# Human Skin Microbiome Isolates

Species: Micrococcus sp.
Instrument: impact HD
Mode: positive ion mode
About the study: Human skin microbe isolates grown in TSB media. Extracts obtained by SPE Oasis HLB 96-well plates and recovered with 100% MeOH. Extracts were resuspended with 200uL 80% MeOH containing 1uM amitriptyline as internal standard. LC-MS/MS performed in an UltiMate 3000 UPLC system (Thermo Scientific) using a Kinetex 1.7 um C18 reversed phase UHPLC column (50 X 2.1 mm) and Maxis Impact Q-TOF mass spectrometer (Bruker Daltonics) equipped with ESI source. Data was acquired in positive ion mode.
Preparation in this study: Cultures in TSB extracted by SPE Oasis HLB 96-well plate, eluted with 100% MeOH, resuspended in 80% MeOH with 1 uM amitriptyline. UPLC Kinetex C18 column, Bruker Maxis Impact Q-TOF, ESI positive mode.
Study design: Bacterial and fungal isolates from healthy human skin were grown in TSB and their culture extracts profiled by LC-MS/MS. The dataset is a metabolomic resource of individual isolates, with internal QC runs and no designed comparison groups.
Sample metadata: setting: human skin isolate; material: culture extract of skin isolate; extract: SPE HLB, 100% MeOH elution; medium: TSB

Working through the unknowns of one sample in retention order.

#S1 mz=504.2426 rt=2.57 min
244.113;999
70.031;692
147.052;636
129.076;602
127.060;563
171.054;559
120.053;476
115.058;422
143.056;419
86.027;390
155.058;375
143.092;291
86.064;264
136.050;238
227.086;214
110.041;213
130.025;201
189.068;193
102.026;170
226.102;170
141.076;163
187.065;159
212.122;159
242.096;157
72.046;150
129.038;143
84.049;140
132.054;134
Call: Small ions: 143.092 C5H11N4O+, 136.050 C6H6N3O+.

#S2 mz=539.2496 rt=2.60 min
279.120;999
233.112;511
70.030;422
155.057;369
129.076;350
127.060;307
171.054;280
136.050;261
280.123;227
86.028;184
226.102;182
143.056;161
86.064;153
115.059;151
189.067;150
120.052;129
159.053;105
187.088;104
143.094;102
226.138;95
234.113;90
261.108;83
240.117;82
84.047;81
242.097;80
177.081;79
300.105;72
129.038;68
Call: Small ions: 136.050 C6H6N3O+.

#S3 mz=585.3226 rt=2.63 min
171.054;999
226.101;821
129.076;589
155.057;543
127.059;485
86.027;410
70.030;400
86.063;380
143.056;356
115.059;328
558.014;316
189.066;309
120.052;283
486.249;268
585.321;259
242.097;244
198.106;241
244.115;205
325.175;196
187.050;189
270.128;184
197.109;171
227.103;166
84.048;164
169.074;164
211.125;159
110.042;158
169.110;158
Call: Unknown.

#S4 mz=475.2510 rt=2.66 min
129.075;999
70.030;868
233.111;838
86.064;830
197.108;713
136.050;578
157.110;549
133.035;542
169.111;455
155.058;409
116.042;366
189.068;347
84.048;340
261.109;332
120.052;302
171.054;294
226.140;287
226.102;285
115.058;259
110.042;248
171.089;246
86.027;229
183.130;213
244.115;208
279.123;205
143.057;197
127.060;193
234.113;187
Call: No annotation.

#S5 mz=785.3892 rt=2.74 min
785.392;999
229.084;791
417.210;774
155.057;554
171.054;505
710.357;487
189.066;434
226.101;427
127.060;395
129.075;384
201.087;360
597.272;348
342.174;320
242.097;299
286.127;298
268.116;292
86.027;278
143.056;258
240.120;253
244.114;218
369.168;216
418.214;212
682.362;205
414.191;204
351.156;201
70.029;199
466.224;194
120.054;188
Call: Losses from the precursor: C2H5NO2 to 710.357. Small ions: 70.029 C3H4NO+.

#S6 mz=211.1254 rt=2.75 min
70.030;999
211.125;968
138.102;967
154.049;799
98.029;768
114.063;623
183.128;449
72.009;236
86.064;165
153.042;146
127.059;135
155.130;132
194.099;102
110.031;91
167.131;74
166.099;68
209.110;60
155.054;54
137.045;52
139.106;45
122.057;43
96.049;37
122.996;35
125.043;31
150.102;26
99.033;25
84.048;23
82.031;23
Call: Losses from the precursor: NH3 to 194.099.

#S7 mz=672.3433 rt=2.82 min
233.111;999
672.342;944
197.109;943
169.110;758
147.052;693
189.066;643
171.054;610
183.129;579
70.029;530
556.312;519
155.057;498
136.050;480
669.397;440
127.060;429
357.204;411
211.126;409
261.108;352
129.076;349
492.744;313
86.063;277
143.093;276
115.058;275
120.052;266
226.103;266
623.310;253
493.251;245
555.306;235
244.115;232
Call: Formula candidates: C32H44F2N9O5+, score 0.88. The first would be C32H43F2N9O5 as [M+H]+. Under C32H44F2N9O5+: peaks explained: 623.310 C31H40FN8O5+, 183.129 C10H16FN2+, 169.110 C4H14FN4O2+, 143.093 C5H11N4O+, 136.050 C6H6N3O+, 129.076 C4H9N4O+, 70.029 C3H4NO+.

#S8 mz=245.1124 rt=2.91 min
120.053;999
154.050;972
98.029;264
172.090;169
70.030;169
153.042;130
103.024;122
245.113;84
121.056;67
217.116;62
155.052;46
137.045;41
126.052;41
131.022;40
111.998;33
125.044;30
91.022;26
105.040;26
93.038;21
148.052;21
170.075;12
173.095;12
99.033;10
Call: Losses from the precursor: C3H9NO2 to 154.050. Small ions: 154.050 C7H8NO3+.

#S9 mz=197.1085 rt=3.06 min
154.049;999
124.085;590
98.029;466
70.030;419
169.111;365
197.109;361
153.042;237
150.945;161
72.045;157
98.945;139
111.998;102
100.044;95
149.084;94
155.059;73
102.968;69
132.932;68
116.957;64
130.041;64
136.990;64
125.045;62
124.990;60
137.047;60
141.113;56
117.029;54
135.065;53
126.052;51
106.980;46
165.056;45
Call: No annotation.

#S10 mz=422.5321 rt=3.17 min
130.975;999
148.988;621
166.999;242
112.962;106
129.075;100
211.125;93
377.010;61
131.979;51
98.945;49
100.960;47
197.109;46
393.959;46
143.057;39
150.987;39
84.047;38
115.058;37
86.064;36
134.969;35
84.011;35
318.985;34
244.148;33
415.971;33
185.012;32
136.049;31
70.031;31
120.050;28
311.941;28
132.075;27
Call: Likely inorganic or metal-containing ion. Confidence 0.80.

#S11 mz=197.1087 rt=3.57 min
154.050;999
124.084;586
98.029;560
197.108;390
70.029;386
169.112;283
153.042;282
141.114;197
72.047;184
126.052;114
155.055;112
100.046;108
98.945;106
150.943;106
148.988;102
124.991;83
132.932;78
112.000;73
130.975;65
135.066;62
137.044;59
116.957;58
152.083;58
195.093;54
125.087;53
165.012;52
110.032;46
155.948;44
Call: No confident match or formula.

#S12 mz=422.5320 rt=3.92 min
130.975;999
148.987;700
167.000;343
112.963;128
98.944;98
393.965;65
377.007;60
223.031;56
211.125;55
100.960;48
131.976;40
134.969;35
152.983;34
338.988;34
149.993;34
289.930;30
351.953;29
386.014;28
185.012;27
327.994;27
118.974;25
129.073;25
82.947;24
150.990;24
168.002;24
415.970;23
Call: Likely inorganic or metal-containing ion. Confidence 0.80.

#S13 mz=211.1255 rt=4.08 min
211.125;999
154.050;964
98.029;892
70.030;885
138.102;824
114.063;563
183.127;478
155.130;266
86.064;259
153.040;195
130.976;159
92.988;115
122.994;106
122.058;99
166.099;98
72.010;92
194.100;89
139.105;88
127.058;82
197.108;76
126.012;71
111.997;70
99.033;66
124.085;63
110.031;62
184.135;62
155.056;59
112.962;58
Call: Unknown.

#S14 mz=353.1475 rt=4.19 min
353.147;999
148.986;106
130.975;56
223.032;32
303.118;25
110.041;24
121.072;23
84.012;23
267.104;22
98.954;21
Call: Tentative composition C18H22N2NaO4+. This scan alone may not settle the call.

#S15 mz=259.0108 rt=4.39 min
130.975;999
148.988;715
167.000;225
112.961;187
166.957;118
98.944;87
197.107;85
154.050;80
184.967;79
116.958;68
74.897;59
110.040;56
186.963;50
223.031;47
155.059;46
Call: Likely inorganic or metal-containing ion. This scan alone may not settle the call. Confidence 0.78.

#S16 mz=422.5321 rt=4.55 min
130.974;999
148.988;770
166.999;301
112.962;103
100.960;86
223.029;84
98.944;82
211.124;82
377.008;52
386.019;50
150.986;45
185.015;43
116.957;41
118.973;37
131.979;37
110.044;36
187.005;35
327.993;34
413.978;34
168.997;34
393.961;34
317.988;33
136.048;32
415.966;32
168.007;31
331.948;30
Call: Likely inorganic or metal-containing ion. Confidence 0.80.

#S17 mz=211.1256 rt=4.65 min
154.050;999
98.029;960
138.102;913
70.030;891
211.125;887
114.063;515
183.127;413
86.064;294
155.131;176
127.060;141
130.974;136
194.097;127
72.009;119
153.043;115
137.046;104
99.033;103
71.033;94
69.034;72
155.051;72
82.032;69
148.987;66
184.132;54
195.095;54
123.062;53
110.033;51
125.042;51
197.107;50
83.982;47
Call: Not annotated.

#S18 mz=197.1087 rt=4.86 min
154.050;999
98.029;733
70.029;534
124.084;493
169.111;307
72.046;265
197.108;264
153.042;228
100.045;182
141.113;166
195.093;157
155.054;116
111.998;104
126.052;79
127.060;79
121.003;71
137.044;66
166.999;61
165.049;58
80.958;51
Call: No annotation.

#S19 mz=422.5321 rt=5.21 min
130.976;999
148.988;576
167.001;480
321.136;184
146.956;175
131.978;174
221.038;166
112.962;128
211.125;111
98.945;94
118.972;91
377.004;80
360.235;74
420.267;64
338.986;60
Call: Likely inorganic or metal-containing ion. Confidence 0.80.
